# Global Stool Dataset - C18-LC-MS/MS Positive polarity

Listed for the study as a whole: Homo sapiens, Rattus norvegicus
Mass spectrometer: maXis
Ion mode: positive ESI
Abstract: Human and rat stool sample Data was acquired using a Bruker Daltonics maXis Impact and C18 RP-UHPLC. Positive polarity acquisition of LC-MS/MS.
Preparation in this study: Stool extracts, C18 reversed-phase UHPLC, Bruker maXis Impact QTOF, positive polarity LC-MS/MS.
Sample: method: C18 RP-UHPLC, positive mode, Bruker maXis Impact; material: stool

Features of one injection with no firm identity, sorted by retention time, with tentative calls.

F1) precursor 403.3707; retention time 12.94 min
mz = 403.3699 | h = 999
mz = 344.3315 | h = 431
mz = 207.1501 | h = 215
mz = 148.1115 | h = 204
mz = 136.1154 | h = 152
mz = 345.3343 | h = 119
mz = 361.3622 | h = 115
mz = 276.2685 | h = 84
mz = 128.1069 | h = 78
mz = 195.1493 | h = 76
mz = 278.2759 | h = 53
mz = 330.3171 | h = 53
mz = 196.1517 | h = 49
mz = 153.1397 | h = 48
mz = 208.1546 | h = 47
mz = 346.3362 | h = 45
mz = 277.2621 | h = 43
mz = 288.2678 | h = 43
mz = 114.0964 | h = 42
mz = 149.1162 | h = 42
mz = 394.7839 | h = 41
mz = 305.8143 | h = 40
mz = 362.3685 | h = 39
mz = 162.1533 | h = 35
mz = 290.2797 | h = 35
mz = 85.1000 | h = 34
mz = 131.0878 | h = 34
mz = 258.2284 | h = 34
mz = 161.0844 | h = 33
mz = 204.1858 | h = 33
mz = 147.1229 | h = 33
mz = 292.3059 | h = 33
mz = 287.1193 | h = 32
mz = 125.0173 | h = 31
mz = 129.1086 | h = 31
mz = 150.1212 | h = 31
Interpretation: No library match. Formula candidates: C26H47N2O+ (score 0.45, explains 62%). Low-mass fragments fit 153.1397 C9H17N2+.

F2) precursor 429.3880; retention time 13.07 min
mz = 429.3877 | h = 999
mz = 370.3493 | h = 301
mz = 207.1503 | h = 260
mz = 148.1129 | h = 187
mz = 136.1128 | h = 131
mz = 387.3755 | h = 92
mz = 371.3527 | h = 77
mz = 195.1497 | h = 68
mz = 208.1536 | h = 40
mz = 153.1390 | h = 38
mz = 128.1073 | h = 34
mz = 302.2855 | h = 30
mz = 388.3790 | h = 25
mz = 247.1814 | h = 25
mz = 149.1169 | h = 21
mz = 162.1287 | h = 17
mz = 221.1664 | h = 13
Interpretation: Ion formula probably C28H49N2O+. Estimated probability 0.87.
Fragment ions: 429.3877 C28H49N2O+ precursor; 387.3755 C26H47N2+ loss of C2H2O; 370.3493 C26H44N+ loss of C2H5NO; 302.2855 C21H36N+; 247.1814 C15H23N2O+; 221.1664 C13H21N2O+; 207.1503 C12H19N2O+; 195.1497 C11H19N2O+; 162.1287 C11H16N+; 153.1390 C9H17N2+; 148.1129 C10H14N+; 136.1128 C9H14N+; 128.1073 C7H14NO+

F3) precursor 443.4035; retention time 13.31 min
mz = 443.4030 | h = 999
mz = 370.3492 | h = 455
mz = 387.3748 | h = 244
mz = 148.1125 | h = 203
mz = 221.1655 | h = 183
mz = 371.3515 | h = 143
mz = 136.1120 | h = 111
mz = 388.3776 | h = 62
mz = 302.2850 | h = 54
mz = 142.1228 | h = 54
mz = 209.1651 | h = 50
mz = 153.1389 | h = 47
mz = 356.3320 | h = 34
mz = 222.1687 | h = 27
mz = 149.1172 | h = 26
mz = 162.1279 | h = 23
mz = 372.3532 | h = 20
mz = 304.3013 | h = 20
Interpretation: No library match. Formula candidates: C29H51N2O+ (score 0.31, explains 79%).

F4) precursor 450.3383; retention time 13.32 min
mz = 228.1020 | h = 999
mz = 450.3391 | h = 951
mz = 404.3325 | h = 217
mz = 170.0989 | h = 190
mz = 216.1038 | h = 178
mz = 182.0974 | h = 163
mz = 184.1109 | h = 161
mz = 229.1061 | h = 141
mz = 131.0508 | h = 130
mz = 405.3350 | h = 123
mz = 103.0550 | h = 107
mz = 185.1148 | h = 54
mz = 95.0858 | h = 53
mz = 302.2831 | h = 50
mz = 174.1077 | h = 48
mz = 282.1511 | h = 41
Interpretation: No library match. No formula scored well. Neutral losses: CH2O2 to 404.3325. Low-mass fragments fit 103.0550 C8H7+, 95.0858 C7H11+.

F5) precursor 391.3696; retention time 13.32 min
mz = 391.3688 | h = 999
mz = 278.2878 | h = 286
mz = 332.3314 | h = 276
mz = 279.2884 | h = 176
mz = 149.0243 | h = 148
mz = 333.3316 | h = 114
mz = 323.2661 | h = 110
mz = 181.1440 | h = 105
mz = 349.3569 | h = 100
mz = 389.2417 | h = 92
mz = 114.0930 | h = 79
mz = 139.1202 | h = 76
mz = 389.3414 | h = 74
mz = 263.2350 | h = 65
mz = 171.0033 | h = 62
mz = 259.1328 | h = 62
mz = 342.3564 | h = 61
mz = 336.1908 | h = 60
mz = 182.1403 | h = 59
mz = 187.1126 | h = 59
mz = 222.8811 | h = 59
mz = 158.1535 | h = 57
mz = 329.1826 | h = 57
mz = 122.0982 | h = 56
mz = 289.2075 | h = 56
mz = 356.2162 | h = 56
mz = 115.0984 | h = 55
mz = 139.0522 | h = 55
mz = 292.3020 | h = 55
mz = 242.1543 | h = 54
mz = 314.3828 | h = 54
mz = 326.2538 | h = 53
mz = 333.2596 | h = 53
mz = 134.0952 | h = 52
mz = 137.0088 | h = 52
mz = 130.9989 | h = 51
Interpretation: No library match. No formula scored well. Neutral losses: C2H2O to 349.3569. Low-mass fragments fit 122.0982 C8H12N+, 114.0930 C6H12NO+.

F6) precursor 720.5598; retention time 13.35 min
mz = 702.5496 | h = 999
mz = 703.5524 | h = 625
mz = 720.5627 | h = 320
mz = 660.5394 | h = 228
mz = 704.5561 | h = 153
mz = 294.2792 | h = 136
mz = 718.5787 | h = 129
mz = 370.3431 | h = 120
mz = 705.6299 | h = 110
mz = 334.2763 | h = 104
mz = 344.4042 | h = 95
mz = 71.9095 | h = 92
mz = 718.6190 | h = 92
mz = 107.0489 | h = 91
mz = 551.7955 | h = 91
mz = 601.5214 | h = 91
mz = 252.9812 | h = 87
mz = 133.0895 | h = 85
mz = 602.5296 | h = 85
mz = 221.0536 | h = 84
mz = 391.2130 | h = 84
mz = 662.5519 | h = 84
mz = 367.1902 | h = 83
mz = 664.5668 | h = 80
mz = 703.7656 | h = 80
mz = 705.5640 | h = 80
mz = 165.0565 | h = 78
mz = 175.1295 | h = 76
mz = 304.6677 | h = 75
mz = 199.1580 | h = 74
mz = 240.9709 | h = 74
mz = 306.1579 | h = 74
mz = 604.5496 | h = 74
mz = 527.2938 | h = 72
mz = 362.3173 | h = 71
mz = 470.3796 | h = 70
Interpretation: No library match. Formula candidates: C39H79NO8P+ (score 0.78, explains 71%). If right, neutral C39H78NO8P, [M+H]+. If C39H79NO8P+: peaks explained: 702.5496 C39H77NO7P+, 664.5668 C37H79NO6P+, 662.5519 C37H77NO6P+, 602.5296 C35H73NO4P+, 470.3796 C27H53NO3P+, 334.2763 C21H36NO2+, 294.2792 C19H36NO+, 165.0565 C9H9O3+, 107.0489 C7H7O+. Neutral losses: H2O to 702.5496, C2H4O2 to 660.5394.

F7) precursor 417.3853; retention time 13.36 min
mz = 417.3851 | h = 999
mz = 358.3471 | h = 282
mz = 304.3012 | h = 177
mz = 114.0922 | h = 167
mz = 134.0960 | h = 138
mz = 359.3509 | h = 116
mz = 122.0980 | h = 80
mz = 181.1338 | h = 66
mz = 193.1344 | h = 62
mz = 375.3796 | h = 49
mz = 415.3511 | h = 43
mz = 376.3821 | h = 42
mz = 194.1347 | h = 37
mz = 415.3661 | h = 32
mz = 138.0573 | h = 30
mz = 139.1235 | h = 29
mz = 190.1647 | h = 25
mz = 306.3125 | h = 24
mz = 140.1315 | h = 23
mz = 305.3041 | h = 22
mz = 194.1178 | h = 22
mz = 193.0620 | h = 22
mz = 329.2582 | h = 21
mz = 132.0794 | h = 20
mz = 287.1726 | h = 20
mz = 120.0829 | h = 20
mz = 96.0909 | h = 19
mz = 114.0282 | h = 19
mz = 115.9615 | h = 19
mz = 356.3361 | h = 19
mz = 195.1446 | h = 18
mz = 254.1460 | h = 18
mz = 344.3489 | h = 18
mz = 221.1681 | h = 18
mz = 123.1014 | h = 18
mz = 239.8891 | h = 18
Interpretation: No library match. Formula candidates: C27H49N2O+ (score 0.29, explains 65%). Low-mass fragments fit 139.1235 C8H15N2+, 122.0980 C8H12N+.

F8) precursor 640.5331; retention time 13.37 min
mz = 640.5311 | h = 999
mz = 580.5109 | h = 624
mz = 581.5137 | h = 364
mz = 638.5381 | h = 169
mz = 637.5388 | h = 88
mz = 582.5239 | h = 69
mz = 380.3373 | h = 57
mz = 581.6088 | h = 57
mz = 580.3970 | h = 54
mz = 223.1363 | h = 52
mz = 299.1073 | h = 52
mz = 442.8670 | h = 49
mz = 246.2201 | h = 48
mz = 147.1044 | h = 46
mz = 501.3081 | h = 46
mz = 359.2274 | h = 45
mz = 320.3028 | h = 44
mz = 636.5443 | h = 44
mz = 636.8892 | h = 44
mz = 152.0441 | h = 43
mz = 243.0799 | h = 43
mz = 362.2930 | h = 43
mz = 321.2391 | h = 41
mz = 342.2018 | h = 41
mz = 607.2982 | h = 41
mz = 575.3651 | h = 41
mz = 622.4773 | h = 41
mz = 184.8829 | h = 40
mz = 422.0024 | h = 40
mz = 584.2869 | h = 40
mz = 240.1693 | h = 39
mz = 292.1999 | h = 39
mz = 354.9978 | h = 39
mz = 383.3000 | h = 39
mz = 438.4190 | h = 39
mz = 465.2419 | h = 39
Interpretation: Reads as inorganic or metal-containing ion. This scan alone may not settle the call. Estimated probability 0.72.

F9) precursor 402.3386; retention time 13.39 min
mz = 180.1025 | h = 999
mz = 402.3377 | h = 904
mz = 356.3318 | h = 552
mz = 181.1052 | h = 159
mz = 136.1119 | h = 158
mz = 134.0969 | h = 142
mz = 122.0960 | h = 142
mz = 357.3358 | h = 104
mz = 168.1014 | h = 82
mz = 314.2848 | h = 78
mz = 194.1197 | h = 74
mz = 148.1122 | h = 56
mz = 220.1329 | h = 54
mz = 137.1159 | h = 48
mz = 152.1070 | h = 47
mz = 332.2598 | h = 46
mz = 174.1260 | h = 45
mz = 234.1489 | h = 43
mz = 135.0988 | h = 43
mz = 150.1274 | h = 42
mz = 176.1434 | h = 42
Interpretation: Likely formula C26H43NO2 ([M+H]+, ion C26H44NO2+). Estimated probability 0.76.
Fragment ions: 402.3377 C26H44NO2+ precursor; 356.3318 C25H42N+ loss of CH2O2; 332.2598 C21H34NO2+ loss of C5H10; 314.2848 C22H36N+ loss of C4H8O2; 234.1489 C14H20NO2+; 220.1329 C13H18NO2+; 194.1197 C11H16NO2+; 180.1025 C10H14NO2+; 176.1434 C12H18N+; 168.1014 C9H14NO2+; 152.1070 C9H14NO+; 150.1274 C10H16N+; 148.1122 C10H14N+; 136.1119 C9H14N+; 134.0969 C9H12N+; 122.0960 C8H12N+

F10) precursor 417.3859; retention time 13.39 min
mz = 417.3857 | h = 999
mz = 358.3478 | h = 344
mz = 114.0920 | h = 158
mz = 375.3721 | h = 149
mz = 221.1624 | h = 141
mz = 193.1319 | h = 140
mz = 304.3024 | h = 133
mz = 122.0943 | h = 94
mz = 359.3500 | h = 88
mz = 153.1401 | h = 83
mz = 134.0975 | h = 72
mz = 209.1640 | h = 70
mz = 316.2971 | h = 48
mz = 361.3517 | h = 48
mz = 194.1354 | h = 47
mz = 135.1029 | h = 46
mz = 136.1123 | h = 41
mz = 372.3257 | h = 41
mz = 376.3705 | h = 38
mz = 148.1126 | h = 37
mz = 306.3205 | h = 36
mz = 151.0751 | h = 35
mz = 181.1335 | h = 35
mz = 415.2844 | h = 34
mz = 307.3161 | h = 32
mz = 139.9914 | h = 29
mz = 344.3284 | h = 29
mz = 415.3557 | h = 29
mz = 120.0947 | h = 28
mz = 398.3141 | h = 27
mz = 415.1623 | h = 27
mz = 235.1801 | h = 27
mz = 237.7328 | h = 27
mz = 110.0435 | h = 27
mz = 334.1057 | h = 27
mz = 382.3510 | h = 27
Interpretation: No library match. Formula candidates: C27H49N2O+ (score 0.28, explains 58%). Neutral losses: C2H2O to 375.3721, C2H7N to 372.3257. Low-mass fragments fit 153.1401 C9H17N2+, 148.1126 C10H14N+, 134.0975 C9H12N+.

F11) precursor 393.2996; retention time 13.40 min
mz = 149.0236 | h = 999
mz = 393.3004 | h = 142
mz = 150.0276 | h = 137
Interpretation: Ion formula probably C24H41O4+. This scan alone may not settle the call. Estimated probability 0.80.
Fragment ions: 393.3004 C24H41O4+ precursor; 149.0236 C8H5O3+

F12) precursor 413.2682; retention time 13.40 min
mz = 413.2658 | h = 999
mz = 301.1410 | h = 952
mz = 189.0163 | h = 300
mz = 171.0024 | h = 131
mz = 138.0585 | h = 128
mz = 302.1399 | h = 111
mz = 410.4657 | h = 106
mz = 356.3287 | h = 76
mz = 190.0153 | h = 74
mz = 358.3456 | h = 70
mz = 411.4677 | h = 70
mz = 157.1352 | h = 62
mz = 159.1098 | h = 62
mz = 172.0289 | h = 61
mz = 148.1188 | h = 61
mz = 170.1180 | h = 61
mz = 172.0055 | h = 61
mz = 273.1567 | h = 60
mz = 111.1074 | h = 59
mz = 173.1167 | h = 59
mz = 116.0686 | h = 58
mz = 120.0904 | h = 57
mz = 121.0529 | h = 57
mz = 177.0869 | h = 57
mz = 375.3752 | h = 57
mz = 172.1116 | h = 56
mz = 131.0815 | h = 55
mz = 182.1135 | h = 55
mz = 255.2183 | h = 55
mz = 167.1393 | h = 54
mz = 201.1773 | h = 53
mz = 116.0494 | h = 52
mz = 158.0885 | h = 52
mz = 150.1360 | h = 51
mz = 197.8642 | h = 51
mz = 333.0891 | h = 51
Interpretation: Tentatively Dioctyl Phthalate, CCCCCCCCOC(=O)c1ccccc1C(=O)OCCCCCCCC or a related isomer (C24H38O4, [M+Na]+). Likely class: Benzene and substituted derivatives. Estimated probability 0.58.
Fragment ions: 413.2658 C24H38NaO4+ precursor; 301.1410 C16H22NaO4+; 189.0163 C8H6NaO4+; 173.1167 C9H17O3+
Chance of each structure for C24H38O4 [M+Na]+: Dioctyl Phthalate, CCCCCCCCOC(=O)c1ccccc1C(=O)OCCCCCCCC (58%); Diisooctyl phthalate, CC(C)CCCCCOC(=O)c1ccccc1C(=O)OCCCCCC(C)C (11%); something else (31%)

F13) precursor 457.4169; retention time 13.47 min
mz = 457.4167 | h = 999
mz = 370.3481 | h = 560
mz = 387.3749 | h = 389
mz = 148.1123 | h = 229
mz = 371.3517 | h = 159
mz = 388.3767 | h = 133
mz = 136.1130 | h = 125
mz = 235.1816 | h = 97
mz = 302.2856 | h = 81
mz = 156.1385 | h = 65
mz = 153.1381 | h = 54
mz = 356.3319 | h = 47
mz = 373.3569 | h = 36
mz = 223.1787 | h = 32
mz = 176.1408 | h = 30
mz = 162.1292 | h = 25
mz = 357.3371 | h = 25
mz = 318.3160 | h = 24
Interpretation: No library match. Formula candidates: C30H53N2O+ (score 0.29, explains 73%). Low-mass fragments fit 136.1130 C9H14N+.

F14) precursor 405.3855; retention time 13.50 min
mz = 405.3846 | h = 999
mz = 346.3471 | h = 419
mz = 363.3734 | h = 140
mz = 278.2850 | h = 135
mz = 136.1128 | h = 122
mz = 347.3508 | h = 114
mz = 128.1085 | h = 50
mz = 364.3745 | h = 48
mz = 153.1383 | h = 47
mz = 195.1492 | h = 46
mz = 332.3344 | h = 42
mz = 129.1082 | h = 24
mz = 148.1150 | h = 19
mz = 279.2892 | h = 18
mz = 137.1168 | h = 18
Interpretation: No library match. Formula candidates: C26H49N2O+ (score 0.84, explains 72%). If right, neutral C26H48N2O, [M+H]+. If C26H49N2O+: peaks explained: 363.3734 C24H47N2+, 346.3471 C24H44N+, 332.3344 C23H42N+, 278.2850 C19H36N+, 195.1492 C11H19N2O+, 153.1383 C9H17N2+, 136.1128 C9H14N+, 128.1085 C7H14NO+. Neutral losses: C2H2O to 363.3734.

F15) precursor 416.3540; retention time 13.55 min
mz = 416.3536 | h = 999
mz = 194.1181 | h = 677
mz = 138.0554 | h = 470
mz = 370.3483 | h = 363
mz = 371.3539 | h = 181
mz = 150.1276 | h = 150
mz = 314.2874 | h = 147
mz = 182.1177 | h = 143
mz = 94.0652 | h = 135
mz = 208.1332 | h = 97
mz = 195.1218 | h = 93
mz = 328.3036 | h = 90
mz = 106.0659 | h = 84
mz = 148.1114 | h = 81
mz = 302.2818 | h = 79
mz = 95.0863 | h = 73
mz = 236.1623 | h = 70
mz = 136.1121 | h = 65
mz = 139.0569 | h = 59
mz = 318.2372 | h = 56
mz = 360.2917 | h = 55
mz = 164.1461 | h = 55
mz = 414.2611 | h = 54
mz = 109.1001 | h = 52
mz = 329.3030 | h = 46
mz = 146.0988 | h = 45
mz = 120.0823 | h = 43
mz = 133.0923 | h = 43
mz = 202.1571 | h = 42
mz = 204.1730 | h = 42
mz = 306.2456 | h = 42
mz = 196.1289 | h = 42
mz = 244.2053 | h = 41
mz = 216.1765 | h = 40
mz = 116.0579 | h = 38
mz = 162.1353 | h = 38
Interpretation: Likely formula C27H45NO2 ([M+H]+, ion C27H46NO2+). Estimated probability 0.75.
Fragment ions: 416.3536 C27H46NO2+ precursor; 370.3483 C26H44N+ loss of CH2O2; 360.2917 C23H38NO2+ loss of C4H8; 328.3036 C23H38N+ loss of C4H8O2; 314.2874 C22H36N+; 306.2456 C19H32NO2+; 244.2053 C17H26N+; 216.1765 C15H22N+; 208.1332 C12H18NO2+; 194.1181 C11H16NO2+; 182.1177 C10H16NO2+; 150.1276 C10H16N+; 148.1114 C10H14N+; 138.0554 C7H8NO2+; 136.1121 C9H14N+; 120.0823 C8H10N+; 109.1001 C8H13+; 106.0659 C7H8N+; 95.0863 C7H11+; 94.0652 C6H8N+

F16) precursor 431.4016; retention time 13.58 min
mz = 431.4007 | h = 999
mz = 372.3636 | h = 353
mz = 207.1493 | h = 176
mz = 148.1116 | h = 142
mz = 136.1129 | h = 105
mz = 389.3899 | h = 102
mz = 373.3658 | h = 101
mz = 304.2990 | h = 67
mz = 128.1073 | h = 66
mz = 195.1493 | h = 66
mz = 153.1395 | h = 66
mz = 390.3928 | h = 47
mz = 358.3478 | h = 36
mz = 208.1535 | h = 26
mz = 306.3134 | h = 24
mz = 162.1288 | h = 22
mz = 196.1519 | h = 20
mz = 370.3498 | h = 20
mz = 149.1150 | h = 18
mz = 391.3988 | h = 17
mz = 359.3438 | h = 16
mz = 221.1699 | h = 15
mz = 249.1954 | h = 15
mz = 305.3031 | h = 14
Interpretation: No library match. Formula candidates: C28H51N2O+ (score 0.44, explains 75%). Neutral losses: C2H2O to 389.3899. Low-mass fragments fit 162.1288 C11H16N+, 153.1395 C9H17N2+, 136.1129 C9H14N+.
